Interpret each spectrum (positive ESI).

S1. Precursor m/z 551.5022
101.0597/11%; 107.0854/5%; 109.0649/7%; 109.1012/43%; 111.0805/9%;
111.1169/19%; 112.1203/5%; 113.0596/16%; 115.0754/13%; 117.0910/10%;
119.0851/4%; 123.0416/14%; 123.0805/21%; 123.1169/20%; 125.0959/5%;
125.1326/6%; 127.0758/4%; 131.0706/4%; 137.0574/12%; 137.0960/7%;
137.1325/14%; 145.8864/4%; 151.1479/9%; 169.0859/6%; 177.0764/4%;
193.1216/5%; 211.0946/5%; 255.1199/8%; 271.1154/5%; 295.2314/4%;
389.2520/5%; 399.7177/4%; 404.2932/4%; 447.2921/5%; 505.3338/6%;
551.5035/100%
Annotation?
By mass alone: 151.1479 C11H19+, 137.1325 C10H17+, 131.0706 C6H11O3+, 127.0758 C7H11O2+, 125.1326 C9H17+, 123.1169 C9H15+, 123.0805 C8H11O+, 119.0851 C9H11+, 111.1169 C8H15+, 111.0805 C7H11O+, 109.1012 C8H13+, 109.0649 C7H9O+, 107.0854 C8H11+, 101.0597 C5H9O2+. Formula candidates: C35H67O4+ (score 0.39, explains 78%). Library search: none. Retention 8.2 min.

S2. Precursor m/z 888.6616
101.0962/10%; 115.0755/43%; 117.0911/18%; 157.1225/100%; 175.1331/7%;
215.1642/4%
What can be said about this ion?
Ion formula probably C45H94NO15+. Retention 8.2 min.
Peak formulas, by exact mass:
- m/z 215.1642 C12H23O3+
- m/z 175.1331 C9H19O3+
- m/z 157.1225 C9H17O2+
- m/z 117.0911 C6H13O2+
- m/z 115.0755 C6H11O2+
- m/z 101.0962 C6H13O+

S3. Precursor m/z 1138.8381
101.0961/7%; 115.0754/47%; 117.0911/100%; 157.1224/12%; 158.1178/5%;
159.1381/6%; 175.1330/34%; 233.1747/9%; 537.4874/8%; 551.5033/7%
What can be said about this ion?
[M+NH4]+ of C57H116O20; best candidate, uncertain: CC(O)COC(C)COC(C)COC(C)COC(C)COC(C)COC(C)COC(C)COC(C)COC(C)COC(C)COC(C)COC(C)COC(C)COC(C)COC(C)COC(C)COC(C)COC(C)CO. Retention 8.2 min.
Ranked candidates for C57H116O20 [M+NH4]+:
- 0.65 CC(O)COC(C)COC(C)COC(C)COC(C)COC(C)COC(C)COC(C)COC(C)COC(C)COC(C)COC(C)COC(C)COC(C)COC(C)COC(C)COC(C)COC(C)COC(C)CO
- 0.35 something else
Peak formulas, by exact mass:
- m/z 233.1747 C12H25O4+
- m/z 175.1330 C9H19O3+
- m/z 159.1381 C9H19O2+
- m/z 158.1178 C8H16NO2+
- m/z 157.1224 C9H17O2+
- m/z 117.0911 C6H13O2+
- m/z 115.0754 C6H11O2+
- m/z 101.0961 C6H13O+

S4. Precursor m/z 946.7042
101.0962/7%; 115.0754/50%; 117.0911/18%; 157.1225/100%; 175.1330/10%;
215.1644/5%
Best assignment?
By mass alone: 157.1225 C9H17O2+, 117.0911 C6H13O2+, 115.0754 C6H11O2+, 101.0962 C6H13O+. No formula scored well. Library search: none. Retention 8.3 min.

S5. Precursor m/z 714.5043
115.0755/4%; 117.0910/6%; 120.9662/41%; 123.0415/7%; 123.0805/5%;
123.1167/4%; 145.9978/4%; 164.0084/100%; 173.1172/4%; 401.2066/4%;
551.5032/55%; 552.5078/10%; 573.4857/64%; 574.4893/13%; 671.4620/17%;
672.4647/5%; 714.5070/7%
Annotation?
Ion C37H74NNaO8P+, likely [M+Na]+ of C37H74NO8P; structure open. Retention 8.3 min.
Peak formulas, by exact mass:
- m/z 714.5070 C37H74NNaO8P+ (precursor)
- m/z 671.4620 C35H69NaO8P+ (C2H5N lost)
- m/z 573.4857 C35H66NaO4+ (C2H8NO4P lost)
- m/z 401.2066 C18H35NaO6P+
- m/z 173.1172 C9H17O3+
- m/z 164.0084 C2H8NNaO4P+
- m/z 145.9978 C2H6NNaO3P+
- m/z 123.1167 C9H15+
- m/z 123.0805 C8H11O+
- m/z 123.0415 C5H8NaO2+
- m/z 117.0910 C6H13O2+
- m/z 115.0755 C6H11O2+

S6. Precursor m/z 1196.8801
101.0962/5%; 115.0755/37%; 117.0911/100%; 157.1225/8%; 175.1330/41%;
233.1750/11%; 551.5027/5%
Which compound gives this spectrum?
Ion C60H126NO21+, likely [M+NH4]+ of C60H122O21; structure open. Retention 8.3 min.
Ranked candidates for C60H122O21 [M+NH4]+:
- 0.48 CC(O)COC(C)COC(C)COC(C)COC(C)COC(C)COC(C)COC(C)COC(C)COC(C)COC(C)COC(C)COC(C)COC(C)COC(C)COC(C)COC(C)COC(C)COC(C)COC(C)CO
- 0.52 something else
Peak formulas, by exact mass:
- m/z 233.1750 C12H25O4+
- m/z 175.1330 C9H19O3+
- m/z 157.1225 C9H17O2+
- m/z 117.0911 C6H13O2+
- m/z 115.0755 C6H11O2+
- m/z 101.0962 C6H13O+

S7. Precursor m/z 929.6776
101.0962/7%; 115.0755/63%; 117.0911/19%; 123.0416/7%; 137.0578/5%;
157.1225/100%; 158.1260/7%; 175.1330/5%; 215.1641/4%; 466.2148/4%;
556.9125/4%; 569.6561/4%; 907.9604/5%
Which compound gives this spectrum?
By mass alone: 157.1225 C9H17O2+, 117.0911 C6H13O2+, 115.0755 C6H11O2+, 101.0962 C6H13O+. No formula scored well. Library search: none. Retention 8.3 min.

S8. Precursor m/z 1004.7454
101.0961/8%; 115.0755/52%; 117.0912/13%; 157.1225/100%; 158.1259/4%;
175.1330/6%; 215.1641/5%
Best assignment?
By mass alone: 157.1225 C9H17O2+, 117.0912 C6H13O2+, 115.0755 C6H11O2+. No formula scored well. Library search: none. Retention 8.4 min.

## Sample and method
Organism or sample type: Streptomyces sp.
Mass spectrometer: Q Exactive
Material: culture extract
Extract: methanol
Time: 14 days
Method: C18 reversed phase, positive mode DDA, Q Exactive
Medium: ISP-2 agar
Project: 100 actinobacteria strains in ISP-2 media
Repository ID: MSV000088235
